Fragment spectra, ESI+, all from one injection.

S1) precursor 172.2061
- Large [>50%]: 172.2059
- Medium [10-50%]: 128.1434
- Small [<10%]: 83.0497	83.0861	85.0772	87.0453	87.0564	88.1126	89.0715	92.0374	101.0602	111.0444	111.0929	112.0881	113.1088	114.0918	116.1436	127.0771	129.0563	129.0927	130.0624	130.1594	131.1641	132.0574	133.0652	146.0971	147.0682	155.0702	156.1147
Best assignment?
Ion C11H26N+, likely [M+H]+ of C11H25N; structure open. Observed at 536 s.

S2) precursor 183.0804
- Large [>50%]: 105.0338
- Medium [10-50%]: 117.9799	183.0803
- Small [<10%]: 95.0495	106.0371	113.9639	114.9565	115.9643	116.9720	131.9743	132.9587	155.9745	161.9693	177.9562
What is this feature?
Likely Benzophenone, O=C(c1ccccc1)c1ccccc1 (C13H10O, [M+H]+). Class: Benzene and substituted derivatives. Observed at 538 s.
Possible structures for C13H10O [M+H]+ (probability): Benzophenone, O=C(c1ccccc1)c1ccccc1, p=0.78 | something else, p=0.22

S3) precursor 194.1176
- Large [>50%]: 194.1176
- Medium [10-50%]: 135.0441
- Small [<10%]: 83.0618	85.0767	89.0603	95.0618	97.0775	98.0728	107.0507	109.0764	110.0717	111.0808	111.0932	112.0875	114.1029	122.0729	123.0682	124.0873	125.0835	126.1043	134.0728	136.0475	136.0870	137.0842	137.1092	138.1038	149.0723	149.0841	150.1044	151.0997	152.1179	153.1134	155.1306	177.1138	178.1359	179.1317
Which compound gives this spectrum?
Ion formula probably C11H16NO2+. This scan alone may not settle the call. Observed at 535 s.
Possible structures for C11H16NO2 [M]+ (probability): (4-carboxyphenyl)methyl-trimethylazanium, C[N+](C)(C)Cc1ccc(C(=O)O)cc1, p=0.16 | something else, p=0.84

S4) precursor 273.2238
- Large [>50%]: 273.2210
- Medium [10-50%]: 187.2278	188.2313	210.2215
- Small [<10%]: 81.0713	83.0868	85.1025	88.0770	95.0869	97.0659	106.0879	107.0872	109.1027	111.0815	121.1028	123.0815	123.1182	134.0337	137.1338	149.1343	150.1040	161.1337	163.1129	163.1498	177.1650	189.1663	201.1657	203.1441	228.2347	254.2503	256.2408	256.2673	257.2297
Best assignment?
Ion formula probably C19H29O+. Observed at 534 s.

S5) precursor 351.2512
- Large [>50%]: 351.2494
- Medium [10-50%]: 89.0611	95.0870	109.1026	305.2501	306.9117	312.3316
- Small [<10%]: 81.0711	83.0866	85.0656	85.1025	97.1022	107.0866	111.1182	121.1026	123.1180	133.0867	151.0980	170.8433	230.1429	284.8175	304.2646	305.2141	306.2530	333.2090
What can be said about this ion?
Ion formula probably C19H36NaO4+. Another ion of the same compound would help confirm this. Observed at 534 s.

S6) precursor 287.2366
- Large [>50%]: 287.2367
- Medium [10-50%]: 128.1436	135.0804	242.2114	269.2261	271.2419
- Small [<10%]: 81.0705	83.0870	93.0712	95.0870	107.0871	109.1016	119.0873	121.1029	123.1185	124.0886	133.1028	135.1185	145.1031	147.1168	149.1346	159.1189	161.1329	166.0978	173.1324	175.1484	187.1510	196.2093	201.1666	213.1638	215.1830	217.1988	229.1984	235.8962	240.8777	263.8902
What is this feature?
Composition C20H31O+; not identified further. Observed at 535 s.

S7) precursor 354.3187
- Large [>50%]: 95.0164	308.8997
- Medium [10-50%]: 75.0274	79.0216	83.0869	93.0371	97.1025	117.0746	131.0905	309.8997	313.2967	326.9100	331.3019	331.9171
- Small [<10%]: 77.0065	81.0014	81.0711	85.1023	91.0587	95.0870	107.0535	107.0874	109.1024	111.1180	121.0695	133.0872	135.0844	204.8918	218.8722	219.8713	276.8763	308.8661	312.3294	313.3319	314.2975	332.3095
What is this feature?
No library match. Formula: undetermined. Fragments with one fitting formula: 111.1180 C8H15+, 97.1025 C7H13+, 95.0870 C7H11+, 85.1023 C6H13+, 83.0869 C6H11+. Observed at 537 s.

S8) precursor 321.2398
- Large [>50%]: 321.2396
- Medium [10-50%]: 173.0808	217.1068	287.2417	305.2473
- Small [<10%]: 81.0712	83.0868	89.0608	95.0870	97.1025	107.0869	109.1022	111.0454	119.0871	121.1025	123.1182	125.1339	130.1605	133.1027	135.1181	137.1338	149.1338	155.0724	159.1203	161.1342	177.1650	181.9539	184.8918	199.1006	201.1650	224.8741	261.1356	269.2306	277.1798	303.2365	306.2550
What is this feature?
Ion formula probably C18H34NaO3+. This scan alone may not settle the call. Observed at 534 s.

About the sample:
Species: Homo sapiens
Mass spectrometer: Q Exactive
Preparation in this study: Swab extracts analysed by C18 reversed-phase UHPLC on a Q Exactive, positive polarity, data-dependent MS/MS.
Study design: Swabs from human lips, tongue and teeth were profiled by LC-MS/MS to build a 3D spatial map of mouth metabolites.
Method: C18 RP-UHPLC, Q Exactive, positive mode
Material: mouth swab
Study: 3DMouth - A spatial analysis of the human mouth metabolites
